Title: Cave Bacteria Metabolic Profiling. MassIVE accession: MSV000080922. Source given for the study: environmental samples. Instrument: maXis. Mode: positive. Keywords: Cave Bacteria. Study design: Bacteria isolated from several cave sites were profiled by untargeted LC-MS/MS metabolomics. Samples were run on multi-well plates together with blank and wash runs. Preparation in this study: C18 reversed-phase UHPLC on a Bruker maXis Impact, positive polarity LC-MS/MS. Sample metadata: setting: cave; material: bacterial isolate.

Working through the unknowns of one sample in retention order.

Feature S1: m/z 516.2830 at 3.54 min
86.097	11	C5H12N+
110.070	10	C5H8N3+
116.070	15	C5H10NO2+
120.079	12	C8H10N+
126.056	8	C6H8NO2+
127.086	30	C6H11N2O+
129.102	7	C6H13N2O+
141.105	7
144.065	10	C6H10NO3+
155.081	55	C7H11N2O2+
156.083	12
169.132	17
183.150	8	C10H19N2O+
197.128	15	C10H17N2O2+
199.105	7	C4H15N4O5+
201.122	10
215.139	100	C10H19N2O3+
216.142	12
217.134	14	C13H17N2O+
229.154	16	C11H21N2O3+
230.158	9
243.134	29	C11H19N2O4+
245.133	10	C19H17+
274.121	9
284.137	11
302.148	7
330.203	9
419.191	25	C20H27N4O6+ loss of C6H11N
C26H38N5O6+; most likely C26H37N5O6 as [M+H]+. No structure assigned. Likely class: Polypeptides. A better scan would help confirm this.
Candidates for C26H37N5O6 [M+H]+, with the chance of each: CC(C)C(NC(=O)C1CCCN1C(=O)C(Cc1ccccc1)NC(=O)C1CCCN1C(=O)CN)C(=O)O (in silico) (16%); not listed (84%)

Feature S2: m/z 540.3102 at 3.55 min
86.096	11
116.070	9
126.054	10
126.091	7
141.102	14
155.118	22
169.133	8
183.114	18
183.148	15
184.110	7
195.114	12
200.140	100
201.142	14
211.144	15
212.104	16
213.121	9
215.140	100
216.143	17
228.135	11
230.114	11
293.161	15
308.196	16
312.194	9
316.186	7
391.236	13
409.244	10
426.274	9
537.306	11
Low-mass fragments fit 116.070 C5H10NO2+, 86.096 C5H12N+. No confident formula. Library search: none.

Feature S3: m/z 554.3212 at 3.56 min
86.096	5	C5H12N+
98.061	3
116.070	7	C5H10NO2+
126.054	7
167.115	5	C4H15N4O3+
169.134	3
183.113	4
183.149	6	C10H19N2O+
195.114	7	C10H15N2O2+
197.129	3
200.140	19	C9H18N3O2+
201.124	10	C9H17N2O3+
202.130	3
211.145	5	C11H19N2O2+
213.124	24	C10H17N2O3+
215.137	3
228.135	7	C10H18N3O3+
229.119	5	C10H17N2O4+
229.155	86	C11H21N2O3+
230.158	16
235.106	3
247.113	6	C18H15O+
263.140	28	C14H19N2O3+
325.187	3
326.208	100
327.211	18
360.192	22
459.220	3
Ion formula probably C26H44N5O8+.

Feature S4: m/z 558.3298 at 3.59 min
98.061	2
116.069	4
120.080	3
126.055	6	C6H8NO2+
129.101	3
136.076	2
167.119	3
171.149	9	C9H19N2O+
195.114	6	C10H15N2O2+
197.132	2
199.144	5	C10H19N2O2+
201.124	2
213.124	4
226.119	2
229.118	2
229.154	7	C11H21N2O3+
230.157	4	C15H20NO+
247.112	3
263.140	92	C14H19N2O3+
264.143	16
294.146	3
327.211	4
360.193	100	C19H26N3O4+
361.195	27
362.197	3
363.168	3
459.219	2
556.277	9
[M+H]+ of C29H43N5O6; probably CC(C)C(N)C(=O)NC(C(=O)N1CCCC1C(=O)N1CCCC1C(=O)NC(Cc1ccccc1)C(=O)O)C(C)C or a near isomer. Likely class: Polypeptides.
Candidates for C29H43N5O6 [M+H]+, with the chance of each: CC(C)C(N)C(=O)NC(C(=O)N1CCCC1C(=O)N1CCCC1C(=O)NC(Cc1ccccc1)C(=O)O)C(C)C (76%); not listed (24%)

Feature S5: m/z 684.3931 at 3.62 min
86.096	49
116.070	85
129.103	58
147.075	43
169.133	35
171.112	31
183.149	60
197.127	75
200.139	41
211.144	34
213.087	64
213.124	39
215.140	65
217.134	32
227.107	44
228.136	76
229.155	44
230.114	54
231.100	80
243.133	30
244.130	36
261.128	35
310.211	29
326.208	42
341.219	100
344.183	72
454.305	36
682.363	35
Low-mass fragments fit 116.070 C5H10NO2+, 86.096 C5H12N+. Possible markers: 86.096 (leucine or isoleucine immonium). No confident formula. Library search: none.

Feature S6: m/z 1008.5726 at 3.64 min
116.068	6
169.134	8	C9H17N2O+
213.123	11
217.132	5
226.117	16
230.114	19
325.186	14
326.205	6
329.181	7
339.201	17
356.221	5
360.191	7
438.272	12
468.245	17
469.246	7
539.317	5
553.334	6
567.313	38
568.315	9
581.330	15
652.401	11
680.397	64
681.399	25
751.474	14
779.466	95
780.468	55
781.467	14
1008.570	100	C46H78N11O14+ (precursor)
Tentatively CCC(C)C(NC(=O)C(CCC(=O)O)NC(=O)C(CC(C)C)NC(=O)C(CCC(N)=O)NC(=O)C1CCCN1C(=O)C(N)C(C)C)C(=O)NC(C(=O)N1CCCC1C(=O)NC(CC(N)=O)C(=O)O)C(C)C or a related isomer (C46H77N11O14, [M+H]+).
Candidates for C46H77N11O14 [M+H]+, with the chance of each: CCC(C)C(NC(=O)C(CCC(=O)O)NC(=O)C(CC(C)C)NC(=O)C(CCC(N)=O)NC(=O)C1CCCN1C(=O)C(N)C(C)C)C(=O)NC(C(=O)N1CCCC1C(=O)NC(CC(N)=O)C(=O)O)C(C)C (63%); not listed (37%)

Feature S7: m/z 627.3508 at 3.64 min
116.071	7	C5H10NO2+
127.087	11	C6H11N2O+
155.081	47	C7H11N2O2+
173.127	7
183.149	20	C10H19N2O+
197.128	9	C10H17N2O2+
211.144	9	C11H19N2O2+
217.134	40	C13H17N2O+
229.155	100	C11H21N2O3+
230.158	14
240.171	10	C12H22N3O2+
245.128	30	C14H17N2O2+
252.134	12	C12H18N3O3+
257.128	8	C15H17N2O2+
268.166	7	C13H22N3O3+
270.146	6	C12H20N3O4+
286.176	49	C13H24N3O4+
287.178	10
302.150	8	C16H20N3O3+
337.223	21
365.219	12
383.229	98
384.232	28
399.202	7
484.291	9
512.288	10	C27H38N5O5+
530.296	9	C27H40N5O6+ loss of C5H7NO
627.350	34	C32H47N6O7+ (precursor)
Tentatively Isoleucine, L-prolyl-phenylalanyl-prolylglycyl-prolyl-, CCC(C)C(NC(=O)C1CCCN1C(=O)CNC(=O)C1CCCN1C(=O)C(Cc1ccccc1)NC(=O)C1CCCN1)C(=O)O or a related isomer (C32H46N6O7, [M+H]+). Likely class: Polypeptides.
Candidates for C32H46N6O7 [M+H]+, with the chance of each: Isoleucine, L-prolyl-phenylalanyl-prolylglycyl-prolyl-, CCC(C)C(NC(=O)C1CCCN1C(=O)CNC(=O)C1CCCN1C(=O)C(Cc1ccccc1)NC(=O)C1CCCN1)C(=O)O (70%); CC(C)CC(NC(=O)C1CCCN1C(=O)CNC(=O)C1CCCN1C(=O)C(Cc1ccccc1)NC(=O)C1CCCN1)C(=O)O (in silico) (3%); not listed (27%)

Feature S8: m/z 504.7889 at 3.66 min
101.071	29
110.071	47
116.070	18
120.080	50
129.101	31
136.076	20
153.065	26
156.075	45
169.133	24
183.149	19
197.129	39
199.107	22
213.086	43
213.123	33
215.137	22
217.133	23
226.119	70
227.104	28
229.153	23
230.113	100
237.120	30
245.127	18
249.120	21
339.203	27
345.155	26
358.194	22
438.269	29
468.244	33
Low-mass fragments fit 116.070 C5H10NO2+, 101.071 C4H9N2O+. No confident formula. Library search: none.

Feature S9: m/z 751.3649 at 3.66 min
86.095	12	C5H12N+
136.074	27
166.087	27	C9H12NO2+
169.133	41	C9H17N2O+
181.096	15
197.128	51	C10H17N2O2+
209.094	14
213.121	20
217.130	12	C8H17N4O3+
229.155	12	C11H21N2O3+
233.128	43	C13H17N2O2+
244.130	18	C10H18N3O4+
245.124	14	C9H17N4O4+
261.123	73	C14H17N2O3+
262.123	11	C18H16NO+
263.138	100
326.170	75
327.173	21
342.178	13
343.195	13
360.190	58
361.192	17
374.168	18
392.185	13
461.236	22
489.233	98
490.236	40
751.363	97	C38H51N6O10+ (precursor)
[M+H]+ of C38H50N6O10; probably CC(C)C(NC(=O)C1CCCN1C(=O)C(N)Cc1ccc(O)cc1)C(=O)NC(CCC(=O)O)C(=O)N1CCCC1C(=O)NC(Cc1ccccc1)C(=O)O or a near isomer. Likely class: Carboxylic acids and derivatives.
Candidates for C38H50N6O10 [M+H]+, with the chance of each: CC(C)C(NC(=O)C1CCCN1C(=O)C(N)Cc1ccc(O)cc1)C(=O)NC(CCC(=O)O)C(=O)N1CCCC1C(=O)NC(Cc1ccccc1)C(=O)O (76%); not listed (24%)

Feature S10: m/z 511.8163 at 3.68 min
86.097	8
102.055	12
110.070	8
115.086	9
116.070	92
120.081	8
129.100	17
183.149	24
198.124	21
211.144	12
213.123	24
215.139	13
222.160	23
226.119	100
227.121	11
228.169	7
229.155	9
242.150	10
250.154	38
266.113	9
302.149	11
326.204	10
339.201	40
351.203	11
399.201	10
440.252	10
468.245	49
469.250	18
Low-mass fragments fit 116.070 C5H10NO2+, 115.086 C5H11N2O+, 102.055 C4H8NO2+, 86.097 C5H12N+. No confident formula. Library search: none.

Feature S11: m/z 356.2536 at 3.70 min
84.081	12	C5H10N+
86.096	12	C5H12N+
98.096	28	C6H12N+
103.053	11	C8H7+
110.068	10
112.111	17	C7H14N+
116.070	11	C5H10NO2+
120.079	9	C8H10N+
134.074	7
146.060	9	C9H8NO+
154.159	100	C10H20N+
155.163	14
172.080	6
175.114	8	C12H15O+
180.033	7
197.132	13	C15H17+
197.163	47	C11H21N2O+
199.084	17
200.087	9
204.104	7
211.181	34	C12H23N2O+
239.175	9	C13H23N2O2+
243.171	73	C12H23N2O3+
244.173	11
250.118	9
289.132	7
338.150	11
356.256	7	C18H34N3O4+ (precursor)
C18H34N3O4+; most likely C18H33N3O4 as [M+H]+. No structure assigned. Likely class: Carboxylic acids and derivatives. A better scan would help confirm this.

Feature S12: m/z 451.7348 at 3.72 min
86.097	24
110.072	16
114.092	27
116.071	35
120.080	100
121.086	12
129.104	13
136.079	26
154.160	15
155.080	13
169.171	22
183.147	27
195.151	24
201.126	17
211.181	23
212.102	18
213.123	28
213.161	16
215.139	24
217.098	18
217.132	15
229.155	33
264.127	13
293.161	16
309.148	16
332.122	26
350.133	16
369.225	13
Low-mass fragments fit 169.171 C10H21N2+, 154.160 C10H20N+, 116.071 C5H10NO2+, 86.097 C5H12N+. Possible markers: 86.097 (leucine or isoleucine immonium). No confident formula. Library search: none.

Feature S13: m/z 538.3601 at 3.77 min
98.061	3
110.070	2
116.070	8	C5H10NO2+
120.080	4
126.055	3
136.076	3
155.155	2
156.078	2
169.133	7	C9H17N2O+
170.134	3
183.149	34	C10H19N2O+
184.153	5
197.129	8	C10H17N2O2+
211.145	61	C11H19N2O2+
212.148	8
213.123	3
215.140	5	C10H19N2O3+
229.154	100	C11H21N2O3+
230.157	12
241.153	2
244.128	2
279.143	4
292.202	3
310.212	13
311.214	3
425.277	4
430.196	2
538.358	7	C27H48N5O6+ (precursor)
C27H48N5O6+; most likely C27H47N5O6 as [M+H]+. No structure assigned. A better scan would help confirm this.

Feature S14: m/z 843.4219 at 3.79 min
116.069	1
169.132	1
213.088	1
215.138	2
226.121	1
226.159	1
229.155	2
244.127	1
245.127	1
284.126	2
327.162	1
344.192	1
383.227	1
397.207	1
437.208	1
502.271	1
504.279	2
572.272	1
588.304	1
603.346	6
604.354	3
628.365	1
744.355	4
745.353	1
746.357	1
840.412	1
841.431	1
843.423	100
C38H60N8NaO12+; most likely C38H60N8O12 as [M+Na]+. No structure assigned. This ion alone may not settle the call.

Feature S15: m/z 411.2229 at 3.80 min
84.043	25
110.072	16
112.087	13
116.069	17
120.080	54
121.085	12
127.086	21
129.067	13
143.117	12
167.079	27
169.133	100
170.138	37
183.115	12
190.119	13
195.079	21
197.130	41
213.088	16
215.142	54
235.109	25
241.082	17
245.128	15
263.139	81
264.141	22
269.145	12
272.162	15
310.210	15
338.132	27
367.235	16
Neutral losses: CO2 to 367.235. Low-mass fragments fit 116.069 C5H10NO2+. No confident formula. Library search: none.

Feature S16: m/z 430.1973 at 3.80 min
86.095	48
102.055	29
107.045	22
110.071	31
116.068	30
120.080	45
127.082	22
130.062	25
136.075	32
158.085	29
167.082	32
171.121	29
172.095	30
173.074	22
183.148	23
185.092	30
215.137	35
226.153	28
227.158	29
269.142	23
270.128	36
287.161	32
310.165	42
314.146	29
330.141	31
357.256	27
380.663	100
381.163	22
Low-mass fragments fit 102.055 C4H8NO2+, 86.095 C5H12N+. Possible markers: 86.095 (leucine or isoleucine immonium). No confident formula. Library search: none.

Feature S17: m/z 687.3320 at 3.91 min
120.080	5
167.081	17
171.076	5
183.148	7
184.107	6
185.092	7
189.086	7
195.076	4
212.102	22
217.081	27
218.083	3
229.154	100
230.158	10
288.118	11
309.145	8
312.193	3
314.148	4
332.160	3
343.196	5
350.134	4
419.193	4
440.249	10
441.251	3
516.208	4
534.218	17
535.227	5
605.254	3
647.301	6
No confident formula. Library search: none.

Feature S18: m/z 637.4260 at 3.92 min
86.095	2
120.079	3
157.134	2
169.133	26	C9H17N2O+
170.138	7
183.149	4	C10H19N2O+
185.164	14
197.128	25	C10H17N2O2+
211.143	6	C11H19N2O2+
212.103	2
213.159	23	C11H21N2O2+
214.161	3
229.155	100	C11H21N2O3+
230.156	17
244.127	3
245.129	2
257.130	2
284.125	3
296.194	3
310.211	24
311.216	6
312.194	3
381.286	4
409.280	10
410.281	3
425.275	11
426.276	3
534.218	2
C32H57N6O7+; most likely C32H56N6O7 as [M+H]+. No structure assigned.

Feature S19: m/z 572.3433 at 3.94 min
98.059	6	C5H8NO+
110.071	4
116.070	4
120.080	9	C8H10N+
126.055	9	C6H8NO2+
169.134	24	C9H17N2O+
183.149	26	C10H19N2O+
184.154	5
195.111	4
197.128	20	C10H17N2O2+
211.144	50	C11H19N2O2+
212.149	6
217.134	17	C13H17N2O+
229.155	4	C11H21N2O3+
245.127	12
263.139	100	C14H19N2O3+
264.141	19
279.171	10	C15H23N2O3+
292.204	5
294.183	4
310.211	10
360.191	4
376.221	20
441.224	5
473.274	37	C25H37N4O5+ loss of C5H9NO
474.279	12
569.310	4
572.342	15	C30H46N5O6+ (precursor)
Tentatively CC(C)CC(NC(=O)C(Cc1ccccc1)NC(=O)C1CCCN1C(=O)C1CCCN1C(=O)C(N)C(C)C)C(=O)O or a related isomer (C30H45N5O6, [M+H]+).
